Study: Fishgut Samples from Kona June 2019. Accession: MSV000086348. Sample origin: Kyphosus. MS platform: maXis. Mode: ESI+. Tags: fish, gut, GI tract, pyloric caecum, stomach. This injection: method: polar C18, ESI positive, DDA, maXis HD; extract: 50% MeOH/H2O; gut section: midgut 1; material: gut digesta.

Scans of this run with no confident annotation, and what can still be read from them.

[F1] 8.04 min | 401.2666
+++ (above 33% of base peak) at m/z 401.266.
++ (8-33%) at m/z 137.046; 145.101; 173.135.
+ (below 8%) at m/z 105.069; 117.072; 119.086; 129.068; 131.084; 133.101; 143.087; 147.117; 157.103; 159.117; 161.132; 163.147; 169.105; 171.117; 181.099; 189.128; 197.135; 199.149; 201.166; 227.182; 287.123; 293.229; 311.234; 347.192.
Low-mass fragments fit 171.117 C13H15+, 161.132 C12H17+, 159.117 C12H15+, 147.117 C11H15+, 145.101 C11H13+, 133.101 C10H13+, 119.086 C9H11+.

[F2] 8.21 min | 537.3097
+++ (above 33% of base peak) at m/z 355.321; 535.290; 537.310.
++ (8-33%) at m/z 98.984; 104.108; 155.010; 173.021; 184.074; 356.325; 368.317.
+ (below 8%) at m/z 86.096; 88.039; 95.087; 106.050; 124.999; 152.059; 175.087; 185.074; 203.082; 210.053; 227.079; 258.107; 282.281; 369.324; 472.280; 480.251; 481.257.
Ion formula C33H42N2NaO3+; adduct and structure open. Another ion of the same compound would help confirm this.

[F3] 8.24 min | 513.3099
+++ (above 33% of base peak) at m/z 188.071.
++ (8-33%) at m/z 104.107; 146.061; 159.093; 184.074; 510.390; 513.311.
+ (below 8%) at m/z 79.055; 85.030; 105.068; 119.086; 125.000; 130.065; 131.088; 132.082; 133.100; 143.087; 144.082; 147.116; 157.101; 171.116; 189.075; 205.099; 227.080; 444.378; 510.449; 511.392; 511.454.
A weak lead: FA 20:4 amide of tryptophan, C31H42N2O3, [M+Na]+. Another ion of the same compound would help confirm this. (p = 0.52).
Fragment ions: m/z 513.311 precursor; m/z 188.071 C11H10NO2+; m/z 184.074 C10H11NNaO+; m/z 159.093 C10H11N2+; m/z 157.101 C12H13+; m/z 146.061 C9H8NO+; m/z 130.065 C9H8N+; m/z 104.107 C5H14NO+; m/z 85.030 C4H5O2+

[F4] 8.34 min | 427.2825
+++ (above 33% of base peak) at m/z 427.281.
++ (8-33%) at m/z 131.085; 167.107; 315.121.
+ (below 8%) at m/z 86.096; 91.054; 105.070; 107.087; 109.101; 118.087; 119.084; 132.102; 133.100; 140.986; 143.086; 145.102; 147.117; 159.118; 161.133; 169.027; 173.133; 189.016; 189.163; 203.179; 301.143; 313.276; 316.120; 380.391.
Low-mass fragments fit 173.133 C13H17+, 161.133 C12H17+, 147.117 C11H15+, 145.102 C11H13+, 143.086 C11H11+, 132.102 C6H14NO2+, 109.101 C8H13+, 105.070 C8H9+, 91.054 C7H7+.

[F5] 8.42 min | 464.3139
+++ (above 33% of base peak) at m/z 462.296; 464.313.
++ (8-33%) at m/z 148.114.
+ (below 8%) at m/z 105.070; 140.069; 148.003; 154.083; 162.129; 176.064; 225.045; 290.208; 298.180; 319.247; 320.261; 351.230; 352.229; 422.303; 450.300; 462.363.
Ion formula C28H43NNaO3+; adduct and structure open. Another ion of the same compound would help confirm this.

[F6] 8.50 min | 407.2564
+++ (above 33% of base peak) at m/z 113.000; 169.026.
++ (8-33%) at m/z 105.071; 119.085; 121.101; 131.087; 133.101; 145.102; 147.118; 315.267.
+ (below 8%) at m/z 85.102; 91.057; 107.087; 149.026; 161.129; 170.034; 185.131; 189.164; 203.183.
Low-mass fragments fit 161.129 C7H17N2O2+, 147.118 C11H15+, 145.102 C11H13+, 133.101 C10H13+, 121.101 C9H13+, 105.071 C8H9+.

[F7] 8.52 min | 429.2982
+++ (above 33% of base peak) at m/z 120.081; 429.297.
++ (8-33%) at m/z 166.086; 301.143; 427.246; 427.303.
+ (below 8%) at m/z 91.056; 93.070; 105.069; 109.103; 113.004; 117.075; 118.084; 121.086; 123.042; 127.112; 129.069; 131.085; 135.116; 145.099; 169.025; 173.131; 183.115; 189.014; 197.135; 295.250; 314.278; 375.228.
Low-mass fragments fit 169.025 C6H5N2O4+, 127.112 C8H15O+, 120.081 C8H10N+, 93.070 C7H9+.

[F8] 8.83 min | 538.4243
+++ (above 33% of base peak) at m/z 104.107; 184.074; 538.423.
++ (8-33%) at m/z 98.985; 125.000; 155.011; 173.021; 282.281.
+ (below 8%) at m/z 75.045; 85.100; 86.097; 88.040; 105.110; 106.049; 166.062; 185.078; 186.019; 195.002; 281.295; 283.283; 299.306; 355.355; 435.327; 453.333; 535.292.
A weak lead: LPC O-20:0, C28H60NO6P, [M+H]+. (p = 0.65).
Fragment ions: m/z 538.423 precursor; m/z 282.281 C18H36NO+; m/z 184.074 C5H15NO4P+; m/z 173.021 C3H10O6P+; m/z 155.011 C3H8O5P+; m/z 125.000 C2H6O4P+; m/z 104.107 C5H14NO+; m/z 98.985 H4O4P+; m/z 88.040 C3H6NO2+; m/z 86.097 C5H12N+

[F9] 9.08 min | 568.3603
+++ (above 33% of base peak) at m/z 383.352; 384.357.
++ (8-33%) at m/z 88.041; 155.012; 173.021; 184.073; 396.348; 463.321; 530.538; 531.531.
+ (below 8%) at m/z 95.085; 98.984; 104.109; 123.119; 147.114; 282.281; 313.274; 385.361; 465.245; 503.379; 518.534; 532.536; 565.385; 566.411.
A weak lead: LPS 21:0, C27H54NO9P, [M+H]+. (p = 0.69).
Fragment ions: m/z 463.321 C24H48O6P+; m/z 396.348 C24H46NO3+; m/z 383.352 C24H47O3+; m/z 313.274 C19H37O3+; m/z 184.073 C5H15NO4P+; m/z 173.021 C3H10O6P+; m/z 98.984 H4O4P+

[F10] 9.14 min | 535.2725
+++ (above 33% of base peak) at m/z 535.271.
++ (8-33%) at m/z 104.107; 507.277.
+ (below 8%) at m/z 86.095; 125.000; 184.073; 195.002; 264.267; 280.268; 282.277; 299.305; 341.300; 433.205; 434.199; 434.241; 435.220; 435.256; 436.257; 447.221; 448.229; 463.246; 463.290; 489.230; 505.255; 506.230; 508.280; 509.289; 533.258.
Losses from the precursor: CO to 507.277, C2H6O to 489.230. Low-mass fragments fit 104.107 C5H14NO+.

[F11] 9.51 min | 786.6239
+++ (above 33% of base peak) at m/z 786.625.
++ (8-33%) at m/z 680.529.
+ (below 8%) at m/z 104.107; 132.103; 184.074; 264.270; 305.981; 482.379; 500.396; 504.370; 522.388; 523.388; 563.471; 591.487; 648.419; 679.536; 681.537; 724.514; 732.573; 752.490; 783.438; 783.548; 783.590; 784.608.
Low-mass fragments fit 132.103 C6H14NO2+, 104.107 C5H14NO+.

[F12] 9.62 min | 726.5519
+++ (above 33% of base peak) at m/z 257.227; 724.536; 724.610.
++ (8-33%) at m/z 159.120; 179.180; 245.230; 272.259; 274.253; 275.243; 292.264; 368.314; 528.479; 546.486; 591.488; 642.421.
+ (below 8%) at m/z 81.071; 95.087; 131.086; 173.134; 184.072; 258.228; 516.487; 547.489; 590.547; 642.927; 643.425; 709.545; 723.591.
Ion formula C41H76NO9+; adduct and structure open.

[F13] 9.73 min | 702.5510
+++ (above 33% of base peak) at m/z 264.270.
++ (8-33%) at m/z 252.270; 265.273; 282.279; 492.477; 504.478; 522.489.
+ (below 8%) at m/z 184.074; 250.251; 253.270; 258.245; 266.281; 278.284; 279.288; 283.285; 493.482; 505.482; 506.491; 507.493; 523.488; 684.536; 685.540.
A weak lead: HexCer 33:1;O3, C39H75NO9, [M+H]+. (p = 0.57).
Fragment ions: m/z 523.488 C37H63O+; m/z 522.489 C33H64NO3+; m/z 504.478 C33H62NO2+; m/z 492.477 C32H62NO2+; m/z 282.279 C18H36NO+; m/z 278.284 C19H36N+; m/z 264.270 C18H34N+; m/z 252.270 C17H34N+

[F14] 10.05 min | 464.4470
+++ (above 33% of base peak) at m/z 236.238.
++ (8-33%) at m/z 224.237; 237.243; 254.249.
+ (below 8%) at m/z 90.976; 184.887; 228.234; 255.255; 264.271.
A weak lead: Cer 30:1;O2, C30H59NO3, [M+H-H2O]+. (p = 0.57).
Fragment ions: m/z 254.249 C16H32NO+; m/z 236.238 C16H30N+; m/z 224.237 C15H30N+

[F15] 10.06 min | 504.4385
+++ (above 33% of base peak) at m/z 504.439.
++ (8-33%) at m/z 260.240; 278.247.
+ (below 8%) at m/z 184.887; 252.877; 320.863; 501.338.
Ion formula C30H59NNaO3+; adduct and structure open. Another ion of the same compound would help confirm this.

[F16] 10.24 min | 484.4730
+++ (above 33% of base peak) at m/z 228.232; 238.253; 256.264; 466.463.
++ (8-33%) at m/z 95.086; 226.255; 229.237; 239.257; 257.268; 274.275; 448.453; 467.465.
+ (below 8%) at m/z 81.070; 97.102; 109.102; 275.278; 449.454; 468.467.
Probably Cer 30:0;O2, C30H61NO3, as [M+H]+. (p = 0.72).
Fragment ions: m/z 466.463 C30H60NO2+ loss of H2O; m/z 448.453 C30H58NO+ loss of 2 H2O; m/z 274.275 C16H36NO2+; m/z 256.264 C16H34NO+; m/z 238.253 C16H32N+; m/z 228.232 C14H30NO+; m/z 109.102 C8H13+; m/z 95.086 C7H11+

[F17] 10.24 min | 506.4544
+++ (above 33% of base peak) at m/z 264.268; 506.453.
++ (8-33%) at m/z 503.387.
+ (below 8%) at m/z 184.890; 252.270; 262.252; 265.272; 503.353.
A weak lead: Cer 30:0;O2, C30H61NO3, [M+Na]+. Another ion of the same compound would help confirm this. (p = 0.69).
Fragment ions: m/z 506.453 precursor; m/z 264.268 C18H34N+; m/z 252.270 C17H34N+

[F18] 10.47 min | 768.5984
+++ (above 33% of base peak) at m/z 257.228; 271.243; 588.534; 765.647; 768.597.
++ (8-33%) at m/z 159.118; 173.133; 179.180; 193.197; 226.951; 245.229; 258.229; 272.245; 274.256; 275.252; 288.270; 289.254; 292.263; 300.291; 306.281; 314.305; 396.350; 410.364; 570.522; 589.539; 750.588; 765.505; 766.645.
Ion formula probably C44H82NO9+. (p = 0.59).
Fragment ions: m/z 768.597 precursor; m/z 750.588 C44H80NO8+ loss of H2O; m/z 410.364 C25H48NO3+; m/z 314.305 C19H40NO2+; m/z 306.281 C20H36NO+; m/z 300.291 C18H38NO2+; m/z 292.263 C19H34NO+; m/z 289.254 C20H33O+; m/z 288.270 C20H34N+; m/z 271.243 C20H31+; m/z 257.228 C19H29+; m/z 179.180 C13H23+; m/z 173.133 C13H17+

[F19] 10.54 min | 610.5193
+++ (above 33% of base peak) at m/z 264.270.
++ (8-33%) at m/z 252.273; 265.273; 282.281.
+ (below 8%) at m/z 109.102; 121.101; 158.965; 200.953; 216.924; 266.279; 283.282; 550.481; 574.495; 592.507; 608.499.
Formula candidates: C33H73NO6P+, score 0.08.
